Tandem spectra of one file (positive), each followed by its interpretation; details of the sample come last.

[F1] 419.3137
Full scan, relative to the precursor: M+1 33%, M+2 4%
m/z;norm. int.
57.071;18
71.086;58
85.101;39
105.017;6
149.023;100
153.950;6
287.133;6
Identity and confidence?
Candidate ion formulas, none certain: C26H43O4+, score 0.87. If C26H43O4+: fragments: 149.023 C8H5O3+, 85.101 C6H13+, 71.086 C5H11+, 57.071 C4H9+. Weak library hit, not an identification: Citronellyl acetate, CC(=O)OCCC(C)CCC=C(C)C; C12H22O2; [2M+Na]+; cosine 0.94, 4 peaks. Retention 19.2 min. Energy setting: 35.

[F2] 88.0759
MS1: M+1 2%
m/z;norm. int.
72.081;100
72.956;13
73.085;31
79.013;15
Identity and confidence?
Best ion formula, uncertain: C4H10NO+. Retention 19.2 min. Energy setting: 35.

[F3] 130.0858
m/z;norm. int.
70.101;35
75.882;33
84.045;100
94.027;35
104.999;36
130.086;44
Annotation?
Ion formula C6H12NO2+; adduct and structure open. The spectrum may be mixed. Retention 19.2 min. Energy setting: 35.

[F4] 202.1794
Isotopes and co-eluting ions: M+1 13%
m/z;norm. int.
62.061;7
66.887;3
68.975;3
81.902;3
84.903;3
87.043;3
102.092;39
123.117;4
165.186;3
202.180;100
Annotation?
Likely 4-Hydroxy-1-(2-hydroxyethyl)-2,2,6,6-tetramethylpiperidine, CC1(C)CC(O)CC(C)(C)N1CCO (C11H23NO2, [M+H]+). Class: Piperidines. (p = 0.75). Retention 19.3 min. Energy setting: 35.
Peak assignments: 62.061 C2H8NO+; 87.043 C4H7O2+; 102.092 C5H12NO+; 123.117 C9H15+ loss of C2H9NO2; 202.180 C11H24NO2+ precursor
Possible structures for C11H23NO2 [M+H]+ (probability): 4-Hydroxy-1-(2-hydroxyethyl)-2,2,6,6-tetramethylpiperidine, CC1(C)CC(O)CC(C)(C)N1CCO (0.75); 1-(2-hydroxyethyl)-2,2,5,6-tetramethylpiperidin-4-ol, CC1C(O)CC(C)(C)N(CCO)C1C (0.04); 1-(2-hydroxyethyl)-2,2,5,5-tetramethylpiperidin-4-ol, CC1(C)CN(CCO)C(C)(C)CC1O (0.04); none of these (0.17)

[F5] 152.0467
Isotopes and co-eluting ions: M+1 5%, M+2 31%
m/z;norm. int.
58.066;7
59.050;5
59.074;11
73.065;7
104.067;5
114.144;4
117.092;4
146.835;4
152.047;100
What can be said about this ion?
Best ion formula, uncertain: C5H11ClNO2+. (p = 0.54). Retention 19.3 min. Energy setting: 35.
Peak assignments: 58.066 C3H8N+ loss of C2H3ClO2; 59.050 C3H7O+ loss of C2H4ClNO; 73.065 C4H9O+ loss of CH2ClNO; 152.047 C5H11ClNO2+ precursor
Possible structures for C5H11ClNO2 [M]+ (probability): C[N+](C)(C)CC(=O)OCl (in silico) (0.17); none of these (0.83)

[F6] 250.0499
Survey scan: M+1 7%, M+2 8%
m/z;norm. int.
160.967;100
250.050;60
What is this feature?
Ion formula C7H17KNO4S+; adduct and structure open. This ion alone may not settle the call. (p = 0.94). Retention 19.4 min. Energy setting: 35.
Peak assignments: 160.967 C3H6KO3S+ loss of C4H11NO; 250.050 C7H17KNO4S+ precursor

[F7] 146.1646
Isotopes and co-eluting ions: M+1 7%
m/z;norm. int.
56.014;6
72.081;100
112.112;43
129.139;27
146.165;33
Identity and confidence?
[M+H]+ of C7H19N3; probably spermidine, NCCCCNCCCN or a near isomer. (p = 0.70). Retention 19.4 min. Energy setting: 35.
Peak assignments: 72.081 C4H10N+ loss of C3H10N2; 129.139 C7H17N2+ loss of NH3; 146.165 C7H20N3+ precursor
Possible structures for C7H19N3 [M+H]+ (probability): spermidine, NCCCCNCCCN (0.39); none of these (0.61)

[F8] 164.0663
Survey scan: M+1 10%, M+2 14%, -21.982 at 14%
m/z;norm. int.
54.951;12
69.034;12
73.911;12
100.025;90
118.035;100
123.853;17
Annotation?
Likely magnesium adduct ion: MgC6H10N3O+. A better scan would help confirm this. (p = 0.88). Retention 19.4 min. Energy setting: 35.

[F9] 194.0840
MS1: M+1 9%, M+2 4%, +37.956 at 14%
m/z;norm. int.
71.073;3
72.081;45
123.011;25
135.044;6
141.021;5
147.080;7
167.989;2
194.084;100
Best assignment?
Best ion formula, uncertain: C7H16NO3S+. (p = 0.77). Retention 19.4 min. Energy setting: 35.
Peak assignments: 72.081 C4H10N+; 123.011 C3H7O3S+ loss of C4H9N; 194.084 C7H16NO3S+ precursor

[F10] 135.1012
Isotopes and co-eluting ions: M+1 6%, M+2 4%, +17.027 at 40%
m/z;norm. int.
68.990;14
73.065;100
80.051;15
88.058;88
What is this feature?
Ion formula C6H15O3+; adduct and structure open. Retention 19.5 min. Energy setting: 35.

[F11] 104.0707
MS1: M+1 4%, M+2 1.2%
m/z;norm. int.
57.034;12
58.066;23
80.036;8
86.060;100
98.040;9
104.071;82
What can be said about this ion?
Tentatively 3-aminoisobutanoic acid, CC(CN)C(=O)O (C4H9NO2, [M+H]+). (p = 0.62). Retention 19.6 min. Energy setting: 35.
Peak assignments: 57.034 C3H5O+ loss of CH5NO; 58.066 C3H8N+ loss of CH2O2; 86.060 C4H8NO+ loss of H2O; 104.071 C4H10NO2+ precursor
Possible structures for C4H9NO2 [M+H]+ (probability): 3-aminoisobutanoic acid, CC(CN)C(=O)O (0.62); none of these (0.38)

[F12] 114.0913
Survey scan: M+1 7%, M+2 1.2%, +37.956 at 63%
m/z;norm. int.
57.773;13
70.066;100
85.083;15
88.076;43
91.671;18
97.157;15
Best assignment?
Ion formula C6H12NO+; adduct and structure open. (p = 0.95). Retention 19.6 min. Energy setting: 35.
Peak assignments: 70.066 C4H8N+ loss of C2H4O; 88.076 C4H10NO+ loss of C2H2
Possible structures for C6H11NO [M+H]+ (probability): 2,4,5-trimethyl-2,5-dihydro-1,3-oxazole, CC1=NC(C)OC1C (0.14); none of these (0.86)

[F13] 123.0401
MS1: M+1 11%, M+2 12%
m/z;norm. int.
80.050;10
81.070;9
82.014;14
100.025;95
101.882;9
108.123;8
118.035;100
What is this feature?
Likely magnesium adduct ion: MgC4H7N2O+. (p = 0.92). Retention 19.6 min. Energy setting: 35.

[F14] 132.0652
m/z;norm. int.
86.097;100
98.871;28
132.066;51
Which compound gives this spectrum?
Ion formula C5H10NO3+; adduct and structure open. A better scan would help confirm this. Some main peaks are unassigned, so the spectrum may be mixed. The spectrum may be mixed. Retention 19.6 min. Energy setting: 35.

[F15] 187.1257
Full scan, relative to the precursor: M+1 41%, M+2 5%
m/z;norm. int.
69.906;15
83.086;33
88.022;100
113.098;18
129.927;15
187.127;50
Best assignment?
Small ions: 83.086 C6H11+. No confident formula. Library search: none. Retention 19.6 min. Energy setting: 35.

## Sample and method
Species: Mus musculus
MS platform: Thermo Q Exactive Orbitrap
Study design: Atlas of mouse fetal tissue metabolism from mid to late gestation in normal and diabetic (Akita) pregnancy, using 13C-glucose infusion of dams. Fetal brain and heart and maternal serum were compared across embryonic days and maternal genotype.
Health: normal pregnancy (euglycemic)
Genotype: wild type dam
Time: embryonic day 18
Treatment: 13C-glucose infusion of dam for 3 hours
Material: fetal brain
Project: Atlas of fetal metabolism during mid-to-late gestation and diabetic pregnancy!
